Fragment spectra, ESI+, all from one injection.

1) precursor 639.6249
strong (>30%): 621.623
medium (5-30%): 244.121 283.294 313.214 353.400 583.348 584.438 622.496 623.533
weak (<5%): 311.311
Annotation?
Ion formula probably C41H83O4+. This scan alone may not settle the call. Elutes at 3881 s.

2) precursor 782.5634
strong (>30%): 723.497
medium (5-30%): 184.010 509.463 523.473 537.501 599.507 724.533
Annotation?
Ion formula probably C42H82NNaO8P+. This scan alone may not settle the call. Elutes at 3885 s.

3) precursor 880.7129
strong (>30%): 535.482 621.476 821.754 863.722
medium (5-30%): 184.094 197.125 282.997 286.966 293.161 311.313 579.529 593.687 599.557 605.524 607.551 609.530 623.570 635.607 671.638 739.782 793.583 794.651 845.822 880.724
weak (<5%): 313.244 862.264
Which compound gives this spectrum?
Ion formula probably C52H99NO7P+. This scan alone may not settle the call. Elutes at 3886 s.

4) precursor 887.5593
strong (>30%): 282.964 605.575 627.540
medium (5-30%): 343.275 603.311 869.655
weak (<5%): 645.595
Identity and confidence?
C45H85NaO13P+; most likely C45H85O13P as [M+Na]+. No structure assigned. This scan alone may not settle the call. (p = 0.93). Elutes at 3892 s.
Peak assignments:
- 627.540 = C36H77NaO4P+

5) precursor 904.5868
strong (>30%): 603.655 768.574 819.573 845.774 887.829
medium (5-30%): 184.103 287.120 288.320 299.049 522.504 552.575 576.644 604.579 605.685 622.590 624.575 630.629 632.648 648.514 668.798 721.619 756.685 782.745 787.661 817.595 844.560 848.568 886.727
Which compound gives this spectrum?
Ion formula probably C47H87NO13P+. Elutes at 3903 s.

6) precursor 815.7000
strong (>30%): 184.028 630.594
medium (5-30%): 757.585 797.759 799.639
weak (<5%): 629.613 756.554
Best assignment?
Ion formula probably C47H96N2O6P+. This scan alone may not settle the call. (p = 0.69). Elutes at 3907 s.
Peak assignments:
- 184.028 = C8H9O3P+•
- 630.594 = C38H81NO3P+

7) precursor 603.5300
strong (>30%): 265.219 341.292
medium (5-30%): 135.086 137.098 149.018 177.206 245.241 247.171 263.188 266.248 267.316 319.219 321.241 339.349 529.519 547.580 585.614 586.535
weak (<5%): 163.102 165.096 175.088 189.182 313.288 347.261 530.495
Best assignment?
Ion formula probably C39H71O4+. This scan alone may not settle the call. Elutes at 3908 s.

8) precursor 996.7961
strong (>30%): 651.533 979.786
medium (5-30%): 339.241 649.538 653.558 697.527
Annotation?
Ion formula probably C65H106NO6+. Elutes at 3914 s.
Peak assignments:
- 649.538 = C40H73O6+
- 651.533 = C43H71O4+
- 697.527 = C43H71NO6+•

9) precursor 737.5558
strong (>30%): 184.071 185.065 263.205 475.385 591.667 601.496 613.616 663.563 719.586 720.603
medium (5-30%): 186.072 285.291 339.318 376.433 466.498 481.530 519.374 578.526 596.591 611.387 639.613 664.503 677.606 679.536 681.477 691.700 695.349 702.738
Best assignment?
Ion formula probably C42H78N2O6P+. Elutes at 3917 s.

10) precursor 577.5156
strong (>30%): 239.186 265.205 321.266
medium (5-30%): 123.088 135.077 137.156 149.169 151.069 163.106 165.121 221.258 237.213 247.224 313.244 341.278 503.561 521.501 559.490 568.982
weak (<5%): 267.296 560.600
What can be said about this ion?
The ion is C37H69O4+. This scan alone may not settle the call. Elutes at 3927 s.

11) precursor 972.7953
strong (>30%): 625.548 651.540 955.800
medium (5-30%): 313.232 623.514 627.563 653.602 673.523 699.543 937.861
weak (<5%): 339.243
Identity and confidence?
Ion formula probably C63H106NO6+. Elutes at 3948 s.

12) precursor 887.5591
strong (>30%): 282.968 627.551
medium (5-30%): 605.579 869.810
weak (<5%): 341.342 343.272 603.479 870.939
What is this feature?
C45H85NaO13P+; most likely C45H85O13P as [M+Na]+. No structure assigned. Likely class: Glycerophospholipids. This scan alone may not settle the call. (p = 0.93). Elutes at 3951 s.
Peak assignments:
- 341.342 = C22H45O2+
- 603.479 = C34H67O8+
- 627.551 = C38H75O6+

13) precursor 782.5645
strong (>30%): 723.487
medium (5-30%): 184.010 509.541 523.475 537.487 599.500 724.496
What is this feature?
The ion is C42H82NNaO8P+. This scan alone may not settle the call. Elutes at 3954 s.

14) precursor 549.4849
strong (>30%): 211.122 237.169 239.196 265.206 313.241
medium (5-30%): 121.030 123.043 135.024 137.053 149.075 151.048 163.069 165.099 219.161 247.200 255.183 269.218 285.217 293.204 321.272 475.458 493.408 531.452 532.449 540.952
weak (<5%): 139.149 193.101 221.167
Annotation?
The ion is C35H65O4+. This scan alone may not settle the call. Some main peaks are unassigned, so the spectrum may be mixed. Elutes at 3970 s.

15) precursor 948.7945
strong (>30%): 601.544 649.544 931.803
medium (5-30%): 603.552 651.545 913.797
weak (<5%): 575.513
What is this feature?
Ion formula probably C61H106NO6+. This scan alone may not settle the call. Elutes at 3974 s.

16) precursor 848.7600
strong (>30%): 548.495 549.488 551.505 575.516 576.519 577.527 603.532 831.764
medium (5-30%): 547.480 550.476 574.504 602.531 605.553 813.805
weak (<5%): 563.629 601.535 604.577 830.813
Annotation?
Ion formula probably C53H100NO6+. The selected precursor is its M+2 isotope peak. Elutes at 3977 s.

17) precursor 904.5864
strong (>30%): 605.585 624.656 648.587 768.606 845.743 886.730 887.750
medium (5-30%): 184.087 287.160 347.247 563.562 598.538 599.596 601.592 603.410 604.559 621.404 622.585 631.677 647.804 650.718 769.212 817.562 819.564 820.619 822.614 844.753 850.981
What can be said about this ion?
Ion formula probably C47H87NO13P+. Elutes at 3981 s.

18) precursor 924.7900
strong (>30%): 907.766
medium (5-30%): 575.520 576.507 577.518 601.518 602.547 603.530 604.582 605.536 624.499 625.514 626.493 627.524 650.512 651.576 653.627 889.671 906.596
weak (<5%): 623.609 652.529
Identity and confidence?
The ion is C59H104NO6+. The selected precursor is its M+2 isotope peak. (p = 0.92). Elutes at 3984 s.

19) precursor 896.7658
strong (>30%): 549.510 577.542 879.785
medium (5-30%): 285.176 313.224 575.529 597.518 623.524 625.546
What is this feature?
Ion formula probably C57H102NO6+. (p = 0.75). Elutes at 3988 s.
Peak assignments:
- 623.524 = C38H71O6+

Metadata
Source: Homo sapiens
Acquired on: LTQ Orbitrap Velos
Preparation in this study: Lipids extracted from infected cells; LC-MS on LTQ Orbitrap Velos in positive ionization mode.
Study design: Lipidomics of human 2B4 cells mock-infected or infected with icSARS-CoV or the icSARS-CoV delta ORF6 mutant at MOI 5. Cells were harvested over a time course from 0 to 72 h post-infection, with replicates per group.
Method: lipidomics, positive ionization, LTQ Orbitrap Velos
Treatment: icSARS-CoV infection
Strain: 2B4
Time: 0 h post-infection
Material: cells
Dose: MOI 5
Study: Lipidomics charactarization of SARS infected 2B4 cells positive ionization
Tags: proteomics
